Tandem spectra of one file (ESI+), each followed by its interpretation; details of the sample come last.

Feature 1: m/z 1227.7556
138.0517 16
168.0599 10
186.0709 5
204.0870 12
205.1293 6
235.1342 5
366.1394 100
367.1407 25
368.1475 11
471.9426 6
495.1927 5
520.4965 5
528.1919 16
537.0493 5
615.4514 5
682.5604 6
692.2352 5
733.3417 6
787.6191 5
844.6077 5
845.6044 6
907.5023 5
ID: C60H111N2O23+; most likely C60H110N2O23 as [M+H]+. No structure assigned. Class: Sphingolipids. Estimated probability 0.77. RT 100 s.
Peak formulas, by exact mass: m/z 204.0870 C8H14NO5+; m/z 235.1342 C14H19O3+; m/z 366.1394 C14H24NO10+; m/z 368.1475 C21H22NO5+; m/z 733.3417 C26H57N2O21+; m/z 787.6191 C47H83N2O7+; m/z 845.6044 C45H85N2O12+; m/z 907.5023 C43H75N2O18+
Structure candidates for C60H110N2O23 [M+H]+, most likely first: GA1 d18:1/16:0, CCCCCCCCCCCCCC=CC(O)C(COC1OC(CO)C(OC2OC(CO)C(OC3OC(CO)C(O)C(OC4OC(CO)C(O)C(O)C4O)C3NC(C)=O)C(O)C2O)C(O)C1O)NC(=O)CCCCCCCCCCCCCCC 0.09; Gb4Cer d18:1/16:0, CCCCCCCCCCCCCC=CC(O)C(COC1OC(CO)C(OC2OC(CO)C(OC3OC(CO)C(O)C(OC4OC(CO)C(O)C(O)C4NC(C)=O)C3O)C(O)C2O)C(O)C1O)NC(=O)CCCCCCCCCCCCCCC 0.09; GA1 d18:0/32:6, CCCCCCCCCC=CCCCCC(=O)NC(COC1OC(CO)C(OC2OC(CO)C(OC3OC(CO)C(O)C(OC4OC(CO)C(O)C(O)C4O)C3NC(C)=O)C(O)C2O)C(O)C1O)C(O)CCCCCCCCCCCCCCC 0.06; GA1 d18:0/28:5, CCCCCCC=CCCCCCCCC(=O)NC(COC1OC(CO)C(OC2OC(CO)C(OC3OC(CO)C(O)C(OC4OC(CO)C(O)C(O)C4O)C3NC(C)=O)C(O)C2O)C(O)C1O)C(O)CCCCCCCCCCCCCCC 0.05; GA1 d20:0/14:1, CCCCC=CCCCCCCCC(=O)NC(COC1OC(CO)C(OC2OC(CO)C(OC3OC(CO)C(O)C(OC4OC(CO)C(O)C(O)C4O)C3NC(C)=O)C(O)C2O)C(O)C1O)C(O)CCCCCCCCCCCCCCCCC 0.04; none of these 0.67

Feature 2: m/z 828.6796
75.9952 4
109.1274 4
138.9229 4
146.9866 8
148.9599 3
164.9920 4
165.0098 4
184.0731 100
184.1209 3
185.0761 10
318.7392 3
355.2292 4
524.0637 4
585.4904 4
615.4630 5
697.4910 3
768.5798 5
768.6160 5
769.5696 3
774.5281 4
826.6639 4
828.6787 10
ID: A weak lead: PC O-40:2, C48H94NO7P, [M+H]+. Estimated probability 0.64. RT 108 s.

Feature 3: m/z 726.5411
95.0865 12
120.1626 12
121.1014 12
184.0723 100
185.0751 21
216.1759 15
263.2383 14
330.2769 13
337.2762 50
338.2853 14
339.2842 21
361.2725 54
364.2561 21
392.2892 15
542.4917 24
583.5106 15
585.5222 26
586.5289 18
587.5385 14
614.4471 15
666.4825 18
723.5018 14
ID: Tentative composition C41H77NO7P+. Class: Glycerophospholipids. Estimated probability 0.57. RT 108 s.
Peak formulas, by exact mass: m/z 95.0865 C7H11+; m/z 121.1014 C9H13+; m/z 216.1759 C15H22N+; m/z 263.2383 C18H31O+; m/z 338.2853 C24H36N+; m/z 361.2725 C23H37O3+; m/z 392.2892 C24H40O4+•; m/z 542.4917 C36H64NO2+ (C5H13O5P lost); m/z 583.5106 C39H67O3+ (C2H10NO4P lost); m/z 585.5222 C39H69O3+ (C2H8NO4P lost); m/z 586.5289 C35H73NO3P+ (C6H4O4 lost); m/z 587.5385 C39H71O3+ (C2H6NO4P lost); m/z 614.4471 C38H63O4P+•; m/z 666.4825 C38H69NO6P+ (C3H8O lost)

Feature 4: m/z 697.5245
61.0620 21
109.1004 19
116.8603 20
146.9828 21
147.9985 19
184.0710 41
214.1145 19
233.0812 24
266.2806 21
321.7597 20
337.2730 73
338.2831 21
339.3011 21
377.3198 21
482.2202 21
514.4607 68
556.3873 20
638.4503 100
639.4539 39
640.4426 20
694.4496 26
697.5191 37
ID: A weak lead: SM 32:1;O2, C37H75N2O6P, [M+Na]+. RT 115 s.

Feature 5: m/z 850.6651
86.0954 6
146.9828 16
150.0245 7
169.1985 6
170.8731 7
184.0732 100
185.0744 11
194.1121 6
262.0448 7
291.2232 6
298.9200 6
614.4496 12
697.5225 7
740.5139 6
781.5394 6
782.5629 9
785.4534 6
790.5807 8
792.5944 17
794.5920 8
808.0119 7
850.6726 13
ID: Tentative composition C48H94NNaO7P+. This ion alone may not settle the call. Estimated probability 0.59. RT 115 s.
Peak formulas, by exact mass: m/z 86.0954 C5H12N+; m/z 146.9828 C2H5NaO4P+; m/z 262.0448 C7H14NNaO6P+; m/z 614.4496 C32H66NNaO6P+; m/z 850.6726 C48H94NNaO7P+ precursor

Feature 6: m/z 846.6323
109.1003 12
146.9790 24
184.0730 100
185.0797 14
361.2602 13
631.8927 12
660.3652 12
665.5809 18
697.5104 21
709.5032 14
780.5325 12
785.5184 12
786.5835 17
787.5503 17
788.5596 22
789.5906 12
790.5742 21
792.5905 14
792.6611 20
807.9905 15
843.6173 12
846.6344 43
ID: Tentative composition C48H90NNaO7P+. This spectrum alone may not be enough to confirm it. RT 124 s.

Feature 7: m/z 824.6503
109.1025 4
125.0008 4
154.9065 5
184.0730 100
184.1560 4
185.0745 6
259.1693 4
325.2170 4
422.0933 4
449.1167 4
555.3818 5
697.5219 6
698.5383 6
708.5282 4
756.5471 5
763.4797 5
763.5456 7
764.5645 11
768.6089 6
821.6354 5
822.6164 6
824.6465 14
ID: C48H91NO7P+; most likely C48H90NO7P as [M+H]+. No structure assigned. Class: Glycerophospholipids. Estimated probability 0.74. RT 136 s.
Peak formulas, by exact mass: m/z 125.0008 C2H6O4P+; m/z 555.3818 C31H56O6P+; m/z 824.6465 C48H91NO7P+ precursor

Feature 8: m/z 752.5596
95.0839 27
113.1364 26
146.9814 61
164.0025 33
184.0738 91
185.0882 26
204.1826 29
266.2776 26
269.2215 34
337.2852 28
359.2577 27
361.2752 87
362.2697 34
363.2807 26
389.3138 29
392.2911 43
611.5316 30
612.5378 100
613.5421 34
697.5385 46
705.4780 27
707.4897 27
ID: Tentative composition C43H79NO7P+. Class: Glycerophospholipids. Estimated probability 0.81. RT 140 s.
Peak formulas, by exact mass: m/z 337.2852 C18H42O3P+; m/z 359.2577 C23H35O3+; m/z 361.2752 C23H37O3+; m/z 362.2697 C22H36NO3+; m/z 392.2911 C20H43NO4P+; m/z 612.5378 C40H70NO3+ (C3H9O4P lost); m/z 697.5385 C40H76NO6P+•

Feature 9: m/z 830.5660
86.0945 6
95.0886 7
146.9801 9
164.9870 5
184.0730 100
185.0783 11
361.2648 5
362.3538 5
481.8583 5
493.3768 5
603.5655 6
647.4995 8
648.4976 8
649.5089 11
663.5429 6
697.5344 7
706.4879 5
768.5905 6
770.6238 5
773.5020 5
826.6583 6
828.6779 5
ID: C48H81NO8P+; most likely C48H80NO8P as [M+H]+. No structure assigned. Class: Glycerophospholipids. Estimated probability 0.74. RT 145 s.

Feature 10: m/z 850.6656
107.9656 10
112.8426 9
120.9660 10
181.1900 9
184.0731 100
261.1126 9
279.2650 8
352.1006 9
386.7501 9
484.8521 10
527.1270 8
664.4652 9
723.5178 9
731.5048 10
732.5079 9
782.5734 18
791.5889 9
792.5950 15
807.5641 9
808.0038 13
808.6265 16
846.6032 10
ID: Likely the lipid PC O-42:5 (C50H92NO7P, [M+H]+). Estimated probability 0.74. RT 159 s.
Peak formulas, by exact mass: m/z 261.1126 C15H17O4+; m/z 664.4652 C38H67NO6P+ (C12H26O lost); m/z 792.5950 C46H83NO7P+ (C4H10 lost); m/z 808.6265 C47H87NO7P+ (C3H6 lost)

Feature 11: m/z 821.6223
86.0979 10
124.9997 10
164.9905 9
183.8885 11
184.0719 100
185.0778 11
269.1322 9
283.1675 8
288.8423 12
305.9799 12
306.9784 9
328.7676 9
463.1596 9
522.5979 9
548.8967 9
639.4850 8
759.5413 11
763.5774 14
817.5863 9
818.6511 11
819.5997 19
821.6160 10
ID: Tentative composition C48H87NO7P+. What was isolated is the M+1 isotope of that ion. RT 164 s.

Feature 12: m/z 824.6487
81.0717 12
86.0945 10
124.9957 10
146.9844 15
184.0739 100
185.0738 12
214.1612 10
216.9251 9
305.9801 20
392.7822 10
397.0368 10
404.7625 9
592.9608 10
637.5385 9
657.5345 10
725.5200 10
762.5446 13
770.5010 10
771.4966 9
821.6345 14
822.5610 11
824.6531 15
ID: Likely the lipid PC O-40:4 (C48H90NO7P, [M+H]+). Estimated probability 0.74. RT 171 s.
Peak formulas, by exact mass: m/z 146.9844 C4H4O4P+; m/z 824.6531 C48H91NO7P+ precursor

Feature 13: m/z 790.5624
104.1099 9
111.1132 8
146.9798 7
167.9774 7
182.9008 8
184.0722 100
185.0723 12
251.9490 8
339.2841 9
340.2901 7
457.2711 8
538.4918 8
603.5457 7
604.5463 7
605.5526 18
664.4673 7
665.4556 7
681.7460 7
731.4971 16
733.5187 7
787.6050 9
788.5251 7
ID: Tentative composition C42H81NO10P+. Estimated probability 0.57. RT 186 s.
Peak formulas, by exact mass: m/z 457.2711 C24H42O6P+; m/z 603.5457 C36H76O4P+ (C6H5NO6 lost); m/z 604.5463 C35H75NO4P+ (C7H6O6 lost); m/z 605.5526 C39H73O4+ (C3H8NO6P lost)

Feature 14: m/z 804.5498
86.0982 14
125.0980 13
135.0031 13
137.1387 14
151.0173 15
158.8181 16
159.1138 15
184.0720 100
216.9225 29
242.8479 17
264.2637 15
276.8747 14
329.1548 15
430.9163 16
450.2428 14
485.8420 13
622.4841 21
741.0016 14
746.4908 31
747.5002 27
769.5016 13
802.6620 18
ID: C46H79NO8P+; most likely C46H78NO8P as [M+H]+. No structure assigned. RT 193 s.

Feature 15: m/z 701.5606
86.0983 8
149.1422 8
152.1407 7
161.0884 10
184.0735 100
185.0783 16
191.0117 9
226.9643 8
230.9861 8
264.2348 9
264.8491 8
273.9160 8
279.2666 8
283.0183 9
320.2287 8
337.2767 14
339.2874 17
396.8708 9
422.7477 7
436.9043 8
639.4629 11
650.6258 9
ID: Tentative composition C39H78N2O6P+. Class: Sphingolipids. Estimated probability 0.74. RT 200 s.
Peak formulas, by exact mass: m/z 279.2666 C19H35O+; m/z 339.2874 C21H39O3+

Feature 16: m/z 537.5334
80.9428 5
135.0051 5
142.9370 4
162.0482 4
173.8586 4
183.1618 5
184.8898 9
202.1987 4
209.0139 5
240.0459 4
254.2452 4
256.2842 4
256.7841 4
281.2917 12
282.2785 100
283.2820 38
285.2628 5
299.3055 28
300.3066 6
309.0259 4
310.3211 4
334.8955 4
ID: Tentative composition C34H69N2O2+. This scan alone may not settle the call. Estimated probability 0.72. RT 208 s.
Peak formulas, by exact mass: m/z 282.2785 C18H36NO+; m/z 299.3055 C18H39N2O+
Structure candidates for C34H68N2O2 [M+H]+, most likely first: N-[2-(hexadecanoylamino)ethyl]hexadecanamide, CCCCCCCCCCCCCCCC(=O)NCCNC(=O)CCCCCCCCCCCCCCC 0.24; none of these 0.76

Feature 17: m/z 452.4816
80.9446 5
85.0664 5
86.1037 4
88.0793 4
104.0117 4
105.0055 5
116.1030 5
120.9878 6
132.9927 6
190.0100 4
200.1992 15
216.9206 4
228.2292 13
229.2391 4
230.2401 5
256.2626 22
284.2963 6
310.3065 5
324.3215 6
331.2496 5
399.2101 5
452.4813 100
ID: Tentative composition C30H62NO+. RT 209 s.

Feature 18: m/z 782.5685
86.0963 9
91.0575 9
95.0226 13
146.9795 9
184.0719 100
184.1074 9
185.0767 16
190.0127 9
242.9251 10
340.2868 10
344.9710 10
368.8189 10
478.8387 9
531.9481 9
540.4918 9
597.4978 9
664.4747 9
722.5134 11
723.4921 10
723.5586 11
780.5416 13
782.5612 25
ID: Tentative composition C44H81NO8P+. Class: Glycerophospholipids. Estimated probability 0.64. RT 210 s.
Peak formulas, by exact mass: m/z 86.0963 C5H12N+; m/z 340.2868 C20H38NO3+; m/z 597.4978 C36H70O4P+ (C8H11NO4 lost); m/z 722.5134 C41H73NO7P+ (C3H8O lost); m/z 723.4921 C41H72O8P+ (C3H9N lost); m/z 723.5586 C42H78NO6P+•; m/z 782.5612 C44H81NO8P+ precursor

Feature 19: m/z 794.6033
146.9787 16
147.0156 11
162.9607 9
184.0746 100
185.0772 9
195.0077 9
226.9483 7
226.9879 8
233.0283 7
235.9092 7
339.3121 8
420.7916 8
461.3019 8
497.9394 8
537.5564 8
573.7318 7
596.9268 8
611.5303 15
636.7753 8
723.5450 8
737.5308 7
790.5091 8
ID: C46H85NO7P+; most likely C46H84NO7P as [M+H]+. No structure assigned. Class: Glycerophospholipids. Estimated probability 0.74. RT 210 s.
Peak formulas, by exact mass: m/z 461.3019 C24H46O6P+; m/z 723.5450 C46H76O4P+ (H9NO3 lost)

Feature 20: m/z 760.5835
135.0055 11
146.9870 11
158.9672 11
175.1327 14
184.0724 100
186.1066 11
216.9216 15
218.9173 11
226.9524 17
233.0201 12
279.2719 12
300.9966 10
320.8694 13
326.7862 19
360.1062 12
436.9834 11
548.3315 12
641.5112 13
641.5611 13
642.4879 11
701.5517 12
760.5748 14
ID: Likely the lipid PC 34:1 (C42H82NO8P, [M+H]+). RT 223 s.

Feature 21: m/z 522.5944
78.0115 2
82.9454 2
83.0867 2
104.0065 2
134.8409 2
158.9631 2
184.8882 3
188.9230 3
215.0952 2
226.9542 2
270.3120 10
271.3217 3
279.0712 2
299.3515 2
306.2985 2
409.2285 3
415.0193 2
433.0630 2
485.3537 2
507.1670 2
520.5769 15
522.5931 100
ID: Tentative composition C36H76N+. RT 239 s.

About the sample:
MS platform: maXis
Run details: run type: blank; method: C18 reversed-phase, positive ESI, maXis qTOF
Title: Cross Sectional CF Sputum Samples
